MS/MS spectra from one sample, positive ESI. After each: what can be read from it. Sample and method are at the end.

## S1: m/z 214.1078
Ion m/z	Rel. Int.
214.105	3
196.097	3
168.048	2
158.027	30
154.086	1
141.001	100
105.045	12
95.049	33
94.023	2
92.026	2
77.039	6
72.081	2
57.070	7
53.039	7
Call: Best ion formula, uncertain: C10H16NO4+. This spectrum alone may not be enough to confirm it. Much of the strong signal is not assigned to this ion. RT = 312 s

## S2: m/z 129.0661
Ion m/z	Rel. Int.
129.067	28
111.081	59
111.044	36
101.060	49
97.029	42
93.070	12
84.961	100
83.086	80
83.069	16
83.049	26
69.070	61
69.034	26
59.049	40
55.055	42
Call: The ion is C5H9N2O2+. RT = 313 s

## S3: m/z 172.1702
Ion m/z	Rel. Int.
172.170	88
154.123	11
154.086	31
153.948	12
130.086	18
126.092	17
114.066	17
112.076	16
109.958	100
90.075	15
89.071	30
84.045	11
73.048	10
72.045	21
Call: Best ion formula, uncertain: C10H22NO+. RT = 314 s

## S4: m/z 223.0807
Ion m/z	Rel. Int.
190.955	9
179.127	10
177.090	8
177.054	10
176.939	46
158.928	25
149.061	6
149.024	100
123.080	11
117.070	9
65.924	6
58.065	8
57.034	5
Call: Small ions: 117.070 C9H9+, 58.065 C3H8N+, 57.034 C3H5O+. RT = 316 s

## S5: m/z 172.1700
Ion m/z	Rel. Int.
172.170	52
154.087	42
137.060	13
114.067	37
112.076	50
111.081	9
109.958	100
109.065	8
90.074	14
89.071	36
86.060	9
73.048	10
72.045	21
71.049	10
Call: Best ion formula, uncertain: C10H22NO+. A better scan would help confirm this. Much of the strong signal is not assigned to this ion. RT = 318 s

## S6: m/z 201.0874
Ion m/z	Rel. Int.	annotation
183.022	14
182.904	13
172.954	12
159.113	35
155.127	79
141.066	12	C6H9N2O2+
137.097	13
123.044	17	C7H7O2+
114.055	100	C5H8NO2+
111.092	32	C6H11N2+
111.044	12	C6H7O2+
95.086	27	C7H11+
84.081	22	C5H10N+
81.070	19	C6H9+
Call: The ion is C8H13N2O4+. A better scan would help confirm this. Estimated probability 0.95. RT = 318 s

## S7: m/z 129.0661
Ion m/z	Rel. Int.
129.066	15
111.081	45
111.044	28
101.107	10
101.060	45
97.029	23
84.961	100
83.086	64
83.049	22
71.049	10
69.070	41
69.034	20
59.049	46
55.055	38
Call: The ion is C5H9N2O2+. RT = 318 s

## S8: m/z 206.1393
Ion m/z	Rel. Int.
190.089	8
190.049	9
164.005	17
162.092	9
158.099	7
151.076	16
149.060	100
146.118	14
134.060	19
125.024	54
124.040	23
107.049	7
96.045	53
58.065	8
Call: Best ion formula, uncertain: C9H20NO4+. Much of the strong signal is not assigned to this ion. RT = 319 s

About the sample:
Instrument: Q Exactive
Preparation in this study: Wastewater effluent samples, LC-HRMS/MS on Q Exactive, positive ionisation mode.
Method: positive mode LC-MS/MS Q Exactive
Material: wastewater effluent
Dataset: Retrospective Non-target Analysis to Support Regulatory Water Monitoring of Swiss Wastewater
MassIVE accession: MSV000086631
